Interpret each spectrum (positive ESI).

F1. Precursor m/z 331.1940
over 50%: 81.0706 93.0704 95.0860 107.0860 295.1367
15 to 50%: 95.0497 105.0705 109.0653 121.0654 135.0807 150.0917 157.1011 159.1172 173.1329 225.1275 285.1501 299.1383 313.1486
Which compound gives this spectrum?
By mass alone: 173.1329 C13H17+, 159.1172 C12H15+, 121.0654 C8H9O+, 109.0653 C7H9O+, 107.0860 C8H11+, 105.0705 C8H9+, 95.0860 C7H11+, 95.0497 C6H7O+, 93.0704 C7H9+, 81.0706 C6H9+. Formula: undetermined. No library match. Retention time: 326 s.

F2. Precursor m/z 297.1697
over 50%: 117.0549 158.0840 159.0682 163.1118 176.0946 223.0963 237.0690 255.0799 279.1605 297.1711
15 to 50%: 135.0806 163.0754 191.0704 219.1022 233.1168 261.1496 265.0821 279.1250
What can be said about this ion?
Tentative composition C16H25O5+. The call may need more than this one scan. (p = 0.60). Retention time: 285 s.
Peaks: m/z 297.1711 C16H25O5+ precursor; m/z 279.1605 C16H23O4+ (loss of H2O); m/z 261.1496 C16H21O3+ (loss of 2 H2O); m/z 223.0963 C12H15O4+ (loss of C4H10O); m/z 219.1022 C13H15O3+ (loss of C3H10O2); m/z 163.1118 C11H15O+ (loss of C5H10O4); m/z 163.0754 C10H11O2+ (loss of C6H14O3); m/z 135.0806 C9H11O+ (loss of C7H14O4); m/z 117.0549 C5H9O3+ (loss of C11H16O2)

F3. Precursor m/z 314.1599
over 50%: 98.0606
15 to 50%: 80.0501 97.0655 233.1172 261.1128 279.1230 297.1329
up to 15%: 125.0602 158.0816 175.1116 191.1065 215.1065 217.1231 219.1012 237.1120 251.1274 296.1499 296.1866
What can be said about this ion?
Mass differences fit H2O + NH3 to 279.1230. By mass alone: 158.0816 C7H12NO3+, 125.0602 C7H9O2+, 98.0606 C5H8NO+, 97.0655 C6H9O+, 80.0501 C5H6N+. Formula: undetermined. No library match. Retention time: 224 s.

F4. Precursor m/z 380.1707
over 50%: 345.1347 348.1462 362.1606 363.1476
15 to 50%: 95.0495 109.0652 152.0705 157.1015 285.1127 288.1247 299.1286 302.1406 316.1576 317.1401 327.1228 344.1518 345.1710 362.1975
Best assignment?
The ion is C19H26NO7+. (p = 1.00). Retention time: 261 s.
Peaks: m/z 362.1606 C19H24NO6+ (loss of H2O); m/z 348.1462 C18H22NO6+ (loss of CH4O); m/z 345.1347 C19H21O6+ (loss of H2O + NH3); m/z 327.1228 C19H19O5+ (loss of 2 H2O + NH3); m/z 317.1401 C18H21O5+ (loss of CH5NO2); m/z 302.1406 C17H20NO4+ (loss of C2H6O3); m/z 299.1286 C18H19O4+ (loss of CH7NO3); m/z 288.1247 C16H18NO4+ (loss of C3H8O3); m/z 285.1127 C17H17O4+ (loss of C2H9NO3); m/z 157.1015 C12H13+; m/z 152.0705 C8H10NO2+; m/z 109.0652 C7H9O+; m/z 95.0495 C6H7O+

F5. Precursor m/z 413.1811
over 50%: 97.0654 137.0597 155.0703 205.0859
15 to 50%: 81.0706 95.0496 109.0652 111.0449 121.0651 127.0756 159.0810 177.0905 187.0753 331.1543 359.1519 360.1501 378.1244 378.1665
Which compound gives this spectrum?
C20H29O9+; most likely C20H28O9 as [M+H]+. No structure assigned. (p = 0.83). Retention time: 228 s.
Peaks: m/z 331.1543 C19H23O5+ (loss of CH6O4); m/z 205.0859 C12H13O3+; m/z 187.0753 C12H11O2+; m/z 159.0810 C11H11O+; m/z 155.0703 C8H11O3+; m/z 137.0597 C8H9O2+; m/z 127.0756 C7H11O2+; m/z 121.0651 C8H9O+; m/z 111.0449 C6H7O2+; m/z 109.0652 C7H9O+; m/z 97.0654 C6H9O+; m/z 95.0496 C6H7O+; m/z 81.0706 C6H9+

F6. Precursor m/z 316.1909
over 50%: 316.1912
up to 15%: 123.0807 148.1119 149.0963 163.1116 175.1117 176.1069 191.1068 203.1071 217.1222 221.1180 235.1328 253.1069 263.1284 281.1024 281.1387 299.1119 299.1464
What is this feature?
Tentative composition C19H26NO3+. (p = 0.57). Retention time: 284 s.
Peaks: m/z 316.1912 C19H26NO3+ precursor; m/z 235.1328 C14H19O3+ (loss of C5H7N); m/z 221.1180 C13H17O3+ (loss of C6H9N); m/z 217.1222 C14H17O2+ (loss of C5H9NO); m/z 203.1071 C13H15O2+ (loss of C6H11NO); m/z 191.1068 C12H15O2+ (loss of C7H11NO); m/z 176.1069 C11H14NO+ (loss of C8H12O2); m/z 175.1117 C12H15O+ (loss of C7H11NO2); m/z 163.1116 C11H15O+ (loss of C8H11NO2); m/z 149.0963 C10H13O+ (loss of C9H13NO2); m/z 148.1119 C10H14N+ (loss of C9H12O3); m/z 123.0807 C8H11O+ (loss of C11H15NO2)

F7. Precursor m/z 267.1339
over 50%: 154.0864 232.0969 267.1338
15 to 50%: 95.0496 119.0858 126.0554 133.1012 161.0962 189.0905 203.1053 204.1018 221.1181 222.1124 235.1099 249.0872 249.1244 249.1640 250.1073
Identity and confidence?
Tentative composition C13H19N2O4+. (p = 0.80). Retention time: 246 s.
Peaks: m/z 267.1338 C13H19N2O4+ precursor; m/z 250.1073 C13H16NO4+ (loss of NH3); m/z 249.1244 C13H17N2O3+ (loss of H2O); m/z 232.0969 C13H14NO3+ (loss of H2O + NH3); m/z 222.1124 C12H16NO3+ (loss of CH3NO); m/z 204.1018 C12H14NO2+ (loss of CH5NO2); m/z 161.0962 C11H13O+ (loss of C2H6N2O3); m/z 154.0864 C8H12NO2+ (loss of C5H7NO2); m/z 126.0554 C6H8NO2+ (loss of C7H11NO2); m/z 119.0858 C9H11+ (loss of C4H8N2O4); m/z 95.0496 C6H7O+ (loss of C7H12N2O3)
Possible structures for C13H18N2O4 [M+H]+ (probability): CC12CCC(CCCC(N)=O)(O1)C1C(=O)NC(=O)C12 0.15; none of these 0.85

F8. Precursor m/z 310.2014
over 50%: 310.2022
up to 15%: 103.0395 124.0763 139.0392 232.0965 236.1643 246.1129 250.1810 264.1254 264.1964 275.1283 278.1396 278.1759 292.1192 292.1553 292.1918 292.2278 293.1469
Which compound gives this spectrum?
Tentative composition C17H28NO4+. Retention time: 250 s.

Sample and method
Source given for the study: environmental samples
Instrument: Q Exactive
Preparation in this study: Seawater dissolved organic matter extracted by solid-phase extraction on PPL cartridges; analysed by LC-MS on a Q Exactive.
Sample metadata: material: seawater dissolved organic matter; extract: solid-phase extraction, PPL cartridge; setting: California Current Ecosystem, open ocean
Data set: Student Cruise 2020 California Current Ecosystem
